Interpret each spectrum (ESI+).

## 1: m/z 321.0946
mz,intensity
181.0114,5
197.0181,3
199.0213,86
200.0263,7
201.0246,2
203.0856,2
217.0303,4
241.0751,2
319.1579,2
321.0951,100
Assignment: C14H18NaO7+; most likely C14H18O7 as [M+Na]+. No structure assigned. A better scan would help confirm this. Eluted at 4.3 min.
Possible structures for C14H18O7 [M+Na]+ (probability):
- 2-Phenylethanol glucuronide, O=C(O)C1OC(OCCc2ccccc2)C(O)C(O)C1O: 10%
- Cc1ccc(OC2OC(C(=O)O)C(O)C(O)C2O)cc1C: 6%
- 4-ethylphenol glucuronide, CCc1ccc(OC2OC(C(=O)O)C(O)C(O)C2O)cc1: 4%
- 3,4,5-trihydroxy-6-(1-phenylethoxy)oxane-2-carboxylic acid, CC(OC1OC(C(=O)O)C(O)C(O)C1O)c1ccccc1: 3%
- other: 77%
Fragment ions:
- 321.0951: C14H18NaO7+ (precursor)
- 199.0213: C6H8NaO6+ loss of C8H10O
- 181.0114: C6H6NaO5+ loss of C8H12O2

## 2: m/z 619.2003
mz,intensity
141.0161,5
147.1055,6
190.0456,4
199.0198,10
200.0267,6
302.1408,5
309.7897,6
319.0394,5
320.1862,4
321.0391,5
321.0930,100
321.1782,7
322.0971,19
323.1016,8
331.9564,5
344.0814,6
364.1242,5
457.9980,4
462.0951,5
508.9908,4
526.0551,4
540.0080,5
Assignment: Ion formula C28H36NaO14+; adduct and structure open. A better scan would help confirm this. Eluted at 4.4 min.
Fragment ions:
- 141.0161: C4H6NaO4+

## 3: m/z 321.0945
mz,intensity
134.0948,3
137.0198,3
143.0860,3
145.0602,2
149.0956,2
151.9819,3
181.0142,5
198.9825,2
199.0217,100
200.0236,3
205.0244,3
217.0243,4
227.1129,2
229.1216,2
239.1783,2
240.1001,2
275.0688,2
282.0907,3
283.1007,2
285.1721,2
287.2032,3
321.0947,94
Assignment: C14H18NaO7+; most likely C14H18O7 as [M+Na]+. No structure assigned. Eluted at 4.3 min.
Possible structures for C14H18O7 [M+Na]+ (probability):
- 2-Phenylethanol glucuronide, O=C(O)C1OC(OCCc2ccccc2)C(O)C(O)C1O: 14%
- Cc1ccc(OC2OC(C(=O)O)C(O)C(O)C2O)cc1C: 8%
- 4-ethylphenol glucuronide, CCc1ccc(OC2OC(C(=O)O)C(O)C(O)C2O)cc1: 5%
- 3,4,5-trihydroxy-6-(1-phenylethoxy)oxane-2-carboxylic acid, CC(OC1OC(C(=O)O)C(O)C(O)C1O)c1ccccc1: 4%
- other: 69%
Fragment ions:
- 321.0947: C14H18NaO7+ (precursor)
- 199.0217: C6H8NaO6+ loss of C8H10O
- 181.0142: C8H5O5+ loss of C6H13NaO2

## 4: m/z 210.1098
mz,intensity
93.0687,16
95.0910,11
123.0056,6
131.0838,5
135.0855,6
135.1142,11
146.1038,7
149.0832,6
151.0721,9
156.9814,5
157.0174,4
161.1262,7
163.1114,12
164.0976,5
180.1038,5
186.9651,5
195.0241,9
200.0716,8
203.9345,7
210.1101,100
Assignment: Best ion formula, uncertain: C9H17NNaO3+. Another ion of the same compound would help confirm this. Eluted at 4.1 min.

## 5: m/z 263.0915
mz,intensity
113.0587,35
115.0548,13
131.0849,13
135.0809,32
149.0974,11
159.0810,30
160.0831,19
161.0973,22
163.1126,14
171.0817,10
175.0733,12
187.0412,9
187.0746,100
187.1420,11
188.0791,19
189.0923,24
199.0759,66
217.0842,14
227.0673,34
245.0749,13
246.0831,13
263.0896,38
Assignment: Best ion formula, uncertain: C14H15O5+. A better scan would help confirm this. Eluted at 4.4 min.
Fragment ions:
- 263.0896: C14H15O5+ (precursor)
- 199.0759: C13H11O2+ loss of CH2O2 + H2O
- 189.0923: C12H13O2+ loss of C2H2O3
- 187.0746: C12H11O2+ loss of C2H4O3
- 171.0817: C12H11O+ loss of C2H4O4
- 163.1126: C11H15O+ loss of C3O4
- 161.0973: C11H13O+ loss of C3H2O4
- 159.0810: C11H11O+ loss of C3H4O4
- 149.0974: C10H13O+ loss of C4H2O4
- 135.0809: C9H11O+ loss of C5H4O4
- 131.0849: C10H11+ loss of C4H4O5
- 115.0548: C9H7+ loss of C5H8O5
- 113.0587: C6H9O2+ loss of C8H6O3

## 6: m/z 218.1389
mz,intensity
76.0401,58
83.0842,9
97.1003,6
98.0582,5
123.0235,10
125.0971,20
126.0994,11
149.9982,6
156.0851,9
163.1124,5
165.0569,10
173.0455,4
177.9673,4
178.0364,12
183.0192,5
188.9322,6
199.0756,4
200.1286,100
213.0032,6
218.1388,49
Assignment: Ion formula C10H20NO4+; adduct and structure open. A better scan would help confirm this. Eluted at 4.2 min.
Fragment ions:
- 218.1388: C10H20NO4+ (precursor)
- 200.1286: C10H18NO3+ loss of H2O
- 125.0971: C8H13O+ loss of C2H7NO3
- 97.1003: C7H13+ loss of C3H7NO4
- 76.0401: C2H6NO2+ loss of C8H14O2

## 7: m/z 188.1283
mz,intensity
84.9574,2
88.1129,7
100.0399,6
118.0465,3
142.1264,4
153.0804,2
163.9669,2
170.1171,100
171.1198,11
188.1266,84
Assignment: Mass differences fit H2O to 170.1171. Ranked ion formulas (unconfirmed): C9H18NO3+ (41% of fragment height). If right, neutral C9H17NO3, [M+H]+. If C9H18NO3+: peaks explained: 170.1171 C9H16NO2+, 100.0399 C4H6NO2+, 88.1129 C5H14N+. Eluted at 4.1 min.

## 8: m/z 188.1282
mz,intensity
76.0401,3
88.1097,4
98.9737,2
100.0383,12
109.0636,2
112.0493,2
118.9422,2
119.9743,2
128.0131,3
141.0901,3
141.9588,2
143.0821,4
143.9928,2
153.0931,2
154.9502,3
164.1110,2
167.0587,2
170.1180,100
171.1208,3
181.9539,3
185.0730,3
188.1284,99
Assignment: C9H18NO3+; most likely C9H17NO3 as [M+H]+. No structure assigned. A better scan would help confirm this. Eluted at 4.1 min.
Fragment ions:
- 188.1284: C9H18NO3+ (precursor)
- 170.1180: C9H16NO2+ loss of H2O
- 100.0383: C4H6NO2+ loss of C5H12O

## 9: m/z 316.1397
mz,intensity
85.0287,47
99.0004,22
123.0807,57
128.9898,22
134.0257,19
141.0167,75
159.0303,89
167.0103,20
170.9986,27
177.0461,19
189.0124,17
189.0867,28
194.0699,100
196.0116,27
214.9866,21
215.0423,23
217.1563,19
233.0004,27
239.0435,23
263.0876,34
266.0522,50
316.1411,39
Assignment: Ion formula C14H22NO7+; adduct and structure open. A better scan would help confirm this. Much of the strong signal is not assigned to this ion. Eluted at 4.3 min.

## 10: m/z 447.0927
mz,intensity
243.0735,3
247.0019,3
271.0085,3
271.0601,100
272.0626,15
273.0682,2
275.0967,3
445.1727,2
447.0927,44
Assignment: C21H19O11+; most likely C21H18O11 as [M+H]+. No structure assigned. Eluted at 4.3 min.
Possible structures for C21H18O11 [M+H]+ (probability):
- O=C(O)C1OC(Oc2cc(O)c3c(=O)c(-c4ccc(O)cc4)coc3c2)C(O)C(O)C1O: 16%
- other: 84%
Fragment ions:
- 447.0927: C21H19O11+ (precursor)
- 271.0601: C15H11O5+ loss of C6H8O6

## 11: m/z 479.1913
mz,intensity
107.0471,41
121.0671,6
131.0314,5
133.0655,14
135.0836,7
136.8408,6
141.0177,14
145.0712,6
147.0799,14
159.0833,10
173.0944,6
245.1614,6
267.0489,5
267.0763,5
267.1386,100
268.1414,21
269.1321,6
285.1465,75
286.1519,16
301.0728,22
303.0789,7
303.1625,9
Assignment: C24H31O10+; most likely C24H30O10 as [M+H]+. No structure assigned. Eluted at 4.3 min.

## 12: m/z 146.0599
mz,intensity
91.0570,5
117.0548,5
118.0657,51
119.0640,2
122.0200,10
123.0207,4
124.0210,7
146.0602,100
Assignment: Ion formula C9H8NO+; adduct and structure open. A better scan would help confirm this. Eluted at 4.1 min.
Fragment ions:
- 146.0602: C9H8NO+ (precursor)
- 118.0657: C8H8N+ loss of CO

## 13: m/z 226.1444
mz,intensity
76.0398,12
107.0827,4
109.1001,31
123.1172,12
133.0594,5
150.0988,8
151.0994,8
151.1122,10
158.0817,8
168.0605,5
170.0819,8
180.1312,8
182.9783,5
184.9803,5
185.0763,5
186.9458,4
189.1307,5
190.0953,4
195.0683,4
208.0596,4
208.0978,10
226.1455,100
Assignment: Best ion formula, uncertain: C12H20NO3+. Eluted at 4.0 min.

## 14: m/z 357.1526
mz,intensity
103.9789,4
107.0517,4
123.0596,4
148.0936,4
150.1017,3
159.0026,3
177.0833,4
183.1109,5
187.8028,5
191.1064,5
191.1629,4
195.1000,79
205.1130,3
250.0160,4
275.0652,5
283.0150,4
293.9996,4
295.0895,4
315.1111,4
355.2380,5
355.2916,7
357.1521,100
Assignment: Best ion formula, uncertain: C15H26NaO8+. Eluted at 4.0 min.
Fragment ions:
- 357.1521: C15H26NaO8+ (precursor)
- 195.1000: C9H16NaO3+ loss of C6H10O5
- 191.1064: C12H15O2+ loss of C3H11NaO6

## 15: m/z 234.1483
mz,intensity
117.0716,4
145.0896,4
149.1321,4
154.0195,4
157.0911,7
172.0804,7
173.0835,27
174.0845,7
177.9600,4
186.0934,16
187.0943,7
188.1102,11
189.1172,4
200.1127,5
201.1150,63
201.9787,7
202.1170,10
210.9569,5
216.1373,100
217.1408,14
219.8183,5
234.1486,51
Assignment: Ion formula C14H20NO2+; adduct and structure open. A better scan would help confirm this. Eluted at 4.4 min.
Fragment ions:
- 234.1486: C14H20NO2+ (precursor)
- 216.1373: C14H18NO+ loss of H2O
- 201.1150: C13H15NO+•
- 173.0835: C11H11NO+•

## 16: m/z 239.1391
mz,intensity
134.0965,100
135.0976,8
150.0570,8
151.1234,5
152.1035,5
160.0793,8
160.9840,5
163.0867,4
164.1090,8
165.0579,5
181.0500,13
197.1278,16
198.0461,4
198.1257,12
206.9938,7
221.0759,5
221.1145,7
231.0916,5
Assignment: Mass differences fit C2H2O to 197.1278. Ranked ion formulas (unconfirmed): C12H19N2O3+ (40% of fragment height). Eluted at 4.2 min.

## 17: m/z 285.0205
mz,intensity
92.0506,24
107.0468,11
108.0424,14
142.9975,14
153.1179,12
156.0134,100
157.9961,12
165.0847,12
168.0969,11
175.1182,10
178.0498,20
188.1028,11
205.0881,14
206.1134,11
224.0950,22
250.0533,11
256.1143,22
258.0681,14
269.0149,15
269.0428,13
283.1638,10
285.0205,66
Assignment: Best ion formula, uncertain: C10H10ClN4O2S+. Eluted at 3.9 min.

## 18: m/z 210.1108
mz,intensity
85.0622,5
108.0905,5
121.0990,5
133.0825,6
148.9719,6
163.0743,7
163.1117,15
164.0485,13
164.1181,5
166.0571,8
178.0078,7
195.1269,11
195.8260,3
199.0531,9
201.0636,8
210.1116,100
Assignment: Ion formula C9H17NNaO3+; adduct and structure open. Another ion of the same compound would help confirm this. Eluted at 4.4 min.

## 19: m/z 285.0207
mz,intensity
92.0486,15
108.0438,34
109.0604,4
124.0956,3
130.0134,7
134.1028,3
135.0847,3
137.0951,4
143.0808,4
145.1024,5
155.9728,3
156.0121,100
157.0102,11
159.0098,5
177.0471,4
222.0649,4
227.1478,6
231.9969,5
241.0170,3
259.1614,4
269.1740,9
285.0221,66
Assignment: [M+H]+ of C10H9ClN4O2S; best candidate, uncertain: Sulfachloropyridazine, Nc1ccc(S(=O)(=O)Nc2ccc(Cl)nn2)cc1. Likely class: Benzene and substituted derivatives. A better scan would help confirm this. Eluted at 3.9 min.
Possible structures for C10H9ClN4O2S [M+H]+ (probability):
- Sulfachloropyridazine, Nc1ccc(S(=O)(=O)Nc2ccc(Cl)nn2)cc1: 52%
- Sulfaclozine, Nc1ccc(S(=O)(=O)Nc2cncc(Cl)n2)cc1: 34%
- sulfachlorpyrazine, Nc1ccc(S(=O)(=O)Nc2cnc(Cl)cn2)cc1: 3%
- other: 11%
Fragment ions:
- 285.0221: C10H10ClN4O2S+ (precursor)
- 156.0121: C6H6NO2S+ loss of C4H4ClN3
- 108.0438: C6H6NO+ loss of C4H4ClN3OS
- 92.0486: C6H6N+ loss of C4H4ClN3O2S

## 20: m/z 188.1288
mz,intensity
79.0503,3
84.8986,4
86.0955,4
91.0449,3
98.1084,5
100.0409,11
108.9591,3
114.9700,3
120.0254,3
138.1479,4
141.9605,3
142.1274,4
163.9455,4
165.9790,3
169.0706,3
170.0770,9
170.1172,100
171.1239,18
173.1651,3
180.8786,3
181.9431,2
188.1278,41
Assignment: C9H18NO3+; most likely C9H17NO3 as [M+H]+. No structure assigned. A better scan would help confirm this. Eluted at 4.0 min.
Fragment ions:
- 188.1278: C9H18NO3+ (precursor)
- 170.1172: C9H16NO2+ loss of H2O
- 86.0955: C5H12N+ loss of C4H6O3

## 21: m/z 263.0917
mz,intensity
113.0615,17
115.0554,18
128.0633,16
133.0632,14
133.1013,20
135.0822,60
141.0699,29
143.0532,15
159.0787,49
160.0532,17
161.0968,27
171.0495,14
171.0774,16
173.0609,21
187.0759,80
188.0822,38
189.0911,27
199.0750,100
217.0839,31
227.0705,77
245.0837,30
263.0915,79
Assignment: Best ion formula, uncertain: C14H15O5+. A better scan would help confirm this. Eluted at 4.3 min.
Fragment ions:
- 263.0915: C14H15O5+ (precursor)
- 227.0705: C14H11O3+ loss of 2 H2O
- 199.0750: C13H11O2+ loss of CH2O2 + H2O
- 189.0911: C12H13O2+ loss of C2H2O3
- 187.0759: C12H11O2+ loss of C2H4O3
- 173.0609: C11H9O2+ loss of C3H6O3
- 161.0968: C11H13O+ loss of C3H2O4
- 160.0532: C10H8O2+•
- 141.0699: C11H9+ loss of C3H6O5
- 133.1013: C10H13+ loss of C4H2O5
- 128.0633: C10H8+•
- 115.0554: C9H7+ loss of C5H8O5

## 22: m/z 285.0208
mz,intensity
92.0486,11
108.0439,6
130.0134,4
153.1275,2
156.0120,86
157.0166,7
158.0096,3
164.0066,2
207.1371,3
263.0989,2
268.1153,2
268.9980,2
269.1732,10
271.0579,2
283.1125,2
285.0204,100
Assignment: [M+H]+ of C10H9ClN4O2S; best candidate, uncertain: Sulfachloropyridazine, Nc1ccc(S(=O)(=O)Nc2ccc(Cl)nn2)cc1. A better scan would help confirm this. Eluted at 4.0 min.
Possible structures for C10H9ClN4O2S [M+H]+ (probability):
- Sulfachloropyridazine, Nc1ccc(S(=O)(=O)Nc2ccc(Cl)nn2)cc1: 53%
- Sulfaclozine, Nc1ccc(S(=O)(=O)Nc2cncc(Cl)n2)cc1: 34%
- other: 13%
Fragment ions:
- 285.0204: C10H10ClN4O2S+ (precursor)
- 156.0120: C6H6NO2S+ loss of C4H4ClN3
- 108.0439: C6H6NO+ loss of C4H4ClN3OS
- 92.0486: C6H6N+ loss of C4H4ClN3O2S

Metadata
Source: Mus musculus
MS platform: maXis
Study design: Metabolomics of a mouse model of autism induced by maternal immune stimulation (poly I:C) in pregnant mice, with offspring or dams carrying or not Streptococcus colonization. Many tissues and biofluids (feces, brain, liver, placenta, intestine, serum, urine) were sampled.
Sample: treatment: poly I:C, Streptococcus; material: urine
Dataset: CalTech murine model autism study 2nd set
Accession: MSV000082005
